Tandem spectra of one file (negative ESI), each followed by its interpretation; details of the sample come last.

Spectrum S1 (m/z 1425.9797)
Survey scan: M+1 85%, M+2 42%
78.9578:39 152.9950:67[C3H6O5P-] 253.2165:20[C16H29O2-] 255.2327:53[C16H31O2-] 279.2328:100[C18H31O2-] 281.2480:47[C18H33O2-] 389.2104:19[C19H34O6P-] 391.2239:25 407.2191:5[C19H36O7P-] 409.2349:10[C19H38O7P-] 415.2254:43[C21H36O6P-] 417.2376:9 433.2352:15[C21H38O7P-] 671.4669:29 673.4819:18 695.4683:17 697.4833:26 1425.9760:81[precursor]
Best ion formula, uncertain: C79H143O17P2-. Elutes at 16.0 min. Collision energy 25.

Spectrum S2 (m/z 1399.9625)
78.9582:27[O3P-] 152.9950:86[C3H6O5P-] 249.0291:26[C5H15O7P2-] 253.2169:51[C16H29O2-] 255.2321:100[C16H31O2-] 279.2317:74 281.2498:28 391.2255:42[C19H36O6P-] 450.2052:27[C27H30O6-•] 496.5077:28 671.4633:72 1399.9558:100[precursor]
Tentatively the lipid CL 68:4 (C77H142O17P2, [M-H]-). Elutes at 16.0 min. Collision energy 25.

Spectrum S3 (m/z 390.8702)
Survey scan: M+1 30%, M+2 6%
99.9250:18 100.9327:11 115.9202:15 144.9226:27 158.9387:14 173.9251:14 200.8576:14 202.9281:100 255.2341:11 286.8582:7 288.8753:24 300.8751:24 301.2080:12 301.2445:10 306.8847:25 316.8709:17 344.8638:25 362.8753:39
Likely inorganic or metal-containing ion. Elutes at 16.0 min. Collision energy 25.

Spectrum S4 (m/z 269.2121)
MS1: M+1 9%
77.9270:3 144.1661:2 154.9135:2 225.2217:9[C15H29O- (CO2 lost)] 269.2117:100[precursor]
Best ion formula, uncertain: C16H29O3-. Elutes at 16.0 min. Collision energy 25.

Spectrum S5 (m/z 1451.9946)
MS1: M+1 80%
78.9579:25 96.9683:3 152.9949:44[C3H6O5P-] 279.2328:100[C18H31O2-] 280.2359:10 281.2483:46[C18H33O2-] 283.2639:5[C18H35O2-] 415.2254:41[C21H36O6P-] 416.2299:4 417.2404:11[C21H38O6P-] 433.2362:16[C21H38O7P-] 435.2514:3 695.4656:7 697.4816:43 699.4952:6 753.5044:4 833.4719:5 1451.9941:39[precursor]
Best ion formula, uncertain: C81H145O17P2-. Elutes at 16.0 min. Collision energy 25.

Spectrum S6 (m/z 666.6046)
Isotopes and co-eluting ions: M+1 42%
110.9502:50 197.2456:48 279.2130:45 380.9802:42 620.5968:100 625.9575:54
Composition C41H80NO5-; not identified further. Some main peaks are unassigned, so the spectrum may be mixed. Elutes at 16.0 min. Collision energy 25.

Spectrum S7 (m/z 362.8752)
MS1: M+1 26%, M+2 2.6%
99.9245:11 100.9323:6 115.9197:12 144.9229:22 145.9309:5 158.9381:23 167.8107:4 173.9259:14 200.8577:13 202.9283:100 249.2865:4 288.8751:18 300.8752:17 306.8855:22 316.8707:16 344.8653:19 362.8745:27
Likely inorganic or metal-containing ion. Elutes at 16.1 min. Collision energy 25.

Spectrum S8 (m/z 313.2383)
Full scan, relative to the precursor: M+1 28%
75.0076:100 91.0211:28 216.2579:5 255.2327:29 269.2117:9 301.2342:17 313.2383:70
Ion C18H33O4-, likely [M-H]- of C18H34O4; structure open. Elutes at 16.1 min. Collision energy 25.

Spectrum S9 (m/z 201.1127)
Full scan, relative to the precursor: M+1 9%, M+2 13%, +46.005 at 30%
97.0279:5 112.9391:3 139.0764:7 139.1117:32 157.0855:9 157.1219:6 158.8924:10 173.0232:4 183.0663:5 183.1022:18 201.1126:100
Best ion formula, uncertain: C10H17O4-. A better scan would help confirm this. Elutes at 16.1 min. Collision energy 25.

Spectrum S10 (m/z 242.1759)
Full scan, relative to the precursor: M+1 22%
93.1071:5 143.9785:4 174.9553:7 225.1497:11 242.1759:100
Best ion formula, uncertain: C13H24NO3-. A better scan would help confirm this. Elutes at 16.1 min. Collision energy 25.

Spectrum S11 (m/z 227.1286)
130.9829:20 142.9147:12 158.9781:32 165.1279:33[C11H17O- (CH2O3 lost)] 183.1016:17[C10H15O3- (C2H4O lost)] 183.1384:86[C11H19O2- (CO2 lost)] 209.1181:27[C12H17O3- (H2O lost)] 227.1286:100[precursor]
Tentatively the lipid FA 12:2;O2 (C12H20O4, [M-H]-). Elutes at 16.1 min. Collision energy 25.

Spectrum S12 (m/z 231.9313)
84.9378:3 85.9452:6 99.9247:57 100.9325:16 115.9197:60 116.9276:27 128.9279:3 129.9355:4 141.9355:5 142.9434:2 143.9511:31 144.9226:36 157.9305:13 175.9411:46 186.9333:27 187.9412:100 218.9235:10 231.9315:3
Likely inorganic or metal-containing ion. Elutes at 16.1 min. Collision energy 25.

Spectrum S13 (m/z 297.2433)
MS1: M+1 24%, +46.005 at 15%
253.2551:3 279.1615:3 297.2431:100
Best ion formula, uncertain: C18H33O3-. A better scan would help confirm this. Elutes at 16.1 min. Collision energy 25.

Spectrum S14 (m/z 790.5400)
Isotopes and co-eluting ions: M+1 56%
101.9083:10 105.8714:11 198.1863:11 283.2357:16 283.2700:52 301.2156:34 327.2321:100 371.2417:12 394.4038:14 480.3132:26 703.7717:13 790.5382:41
Ion C45H77NO8P-, likely [M-H]- of C45H78NO8P; structure open. Elutes at 16.1 min. Collision energy 25.

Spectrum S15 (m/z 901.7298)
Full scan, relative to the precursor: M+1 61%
110.9428:10 255.2333:70[C16H31O2-] 281.2490:100[C18H33O2-] 301.2305:9 304.6891:8 382.2012:9 415.2780:10 455.1490:9 502.6081:9 509.1035:9 570.0021:10 889.8384:10
Best ion formula, uncertain: C59H97O6-. A better scan would help confirm this. Elutes at 16.1 min. Collision energy 25.

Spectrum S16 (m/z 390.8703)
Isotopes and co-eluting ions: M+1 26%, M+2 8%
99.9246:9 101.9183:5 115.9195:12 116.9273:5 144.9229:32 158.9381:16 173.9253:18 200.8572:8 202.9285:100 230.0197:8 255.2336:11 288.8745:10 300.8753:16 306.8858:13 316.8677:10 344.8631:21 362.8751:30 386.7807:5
Likely inorganic or metal-containing ion. Elutes at 16.1 min. Collision energy 25.

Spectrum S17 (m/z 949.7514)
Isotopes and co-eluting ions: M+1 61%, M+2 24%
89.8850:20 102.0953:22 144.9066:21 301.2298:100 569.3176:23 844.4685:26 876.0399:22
Best ion formula, uncertain: C60H101O8-. A better scan would help confirm this. Some main peaks are unassigned, so the spectrum may be mixed. Elutes at 16.1 min. Collision energy 25.

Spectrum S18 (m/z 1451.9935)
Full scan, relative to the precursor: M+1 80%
78.9578:26 152.9949:43[C3H6O5P-] 279.2328:100[C18H31O2-] 280.2351:13 281.2480:42[C18H33O2-] 283.2648:5[C18H35O2-] 415.2253:40[C21H36O6P-] 416.2299:4 417.2391:12 433.2354:16[C21H38O7P-] 695.4637:7 696.4720:4 697.4812:44 698.4856:4 699.4934:6 753.5065:4 833.4782:4 1451.9897:45[precursor]
Best ion formula, uncertain: C81H145O17P2-. Elutes at 16.1 min. Collision energy 25.

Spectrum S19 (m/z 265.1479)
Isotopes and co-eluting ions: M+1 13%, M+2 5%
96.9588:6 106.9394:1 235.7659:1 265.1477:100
Best ion formula, uncertain: C12H25O4S-. Elutes at 16.2 min. Collision energy 25.

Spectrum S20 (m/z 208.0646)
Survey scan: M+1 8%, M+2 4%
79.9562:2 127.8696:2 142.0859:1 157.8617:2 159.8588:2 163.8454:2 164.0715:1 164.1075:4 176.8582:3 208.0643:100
Likely inorganic or metal-containing ion. A better scan would help confirm this. Elutes at 16.2 min. Collision energy 25.

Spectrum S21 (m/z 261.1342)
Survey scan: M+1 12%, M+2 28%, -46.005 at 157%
111.9702:10 125.0960:40 152.0469:13 187.0974:100[C9H15O4- (C3H6O2 lost)] 215.0058:13 217.1214:13 261.1366:35[precursor]
Best ion formula, uncertain: C12H21O6-. Elutes at 16.2 min. Collision energy 25.

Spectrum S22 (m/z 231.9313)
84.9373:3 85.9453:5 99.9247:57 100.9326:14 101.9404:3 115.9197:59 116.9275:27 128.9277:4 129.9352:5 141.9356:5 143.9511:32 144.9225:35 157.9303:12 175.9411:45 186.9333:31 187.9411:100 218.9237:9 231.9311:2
Likely inorganic or metal-containing ion. Elutes at 16.2 min. Collision energy 25.

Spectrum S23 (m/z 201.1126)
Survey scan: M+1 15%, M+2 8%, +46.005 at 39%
91.0126:3 97.0282:7 139.0754:7[C8H11O2- (C2H6O2 lost)] 139.1120:28[C9H15O- (CH2O3 lost)] 141.0549:3[C7H9O3- (C3H8O lost)] 144.8974:4 157.0652:3 157.0863:10[C8H13O3- (C2H4O lost)] 158.8925:11 164.8353:4 183.0655:3 183.1024:18[C10H15O3- (H2O lost)] 201.1125:100[precursor]
[M-H]- of C10H18O4; a weak lead is Sebacic acid, O=C(O)CCCCCCCCC(=O)O or something close to it. Likely class: Fatty Acyls. Elutes at 16.2 min. Collision energy 25.
Possible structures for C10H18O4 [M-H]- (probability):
Sebacic acid, O=C(O)CCCCCCCCC(=O)O: 32%
something else: 68%

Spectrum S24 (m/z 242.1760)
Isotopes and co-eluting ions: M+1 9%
81.1000:4 115.0370:4 172.0152:4 181.1590:4[C12H21O- (CH3NO2 lost)] 181.9342:4 225.1490:13[C13H21O3- (NH3 lost)] 242.1757:100[precursor]
Ion C13H24NO3-, likely [M-H]- of C13H25NO3; structure open. A better scan would help confirm this. Elutes at 16.2 min. Collision energy 25.

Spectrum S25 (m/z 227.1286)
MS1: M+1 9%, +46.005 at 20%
139.1115:11 158.9777:28 165.1275:38[C11H17O- (CH2O3 lost)] 183.1385:97[C11H19O2- (CO2 lost)] 227.1286:100[precursor]
Tentatively the lipid FA 12:2;O2 (C12H20O4, [M-H]-). A better scan would help confirm this. Elutes at 16.2 min. Collision energy 25.

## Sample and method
MS platform: Thermo Q Exactive Plus Orbitrap
Run type: pooled QC
Method: negative mode, reversed phase C18
This injection: chromatography: Reversed phase; ACQUITY UPLC CSH C18 (100 x 2.1mm,1.7um); material: Liver
Dataset: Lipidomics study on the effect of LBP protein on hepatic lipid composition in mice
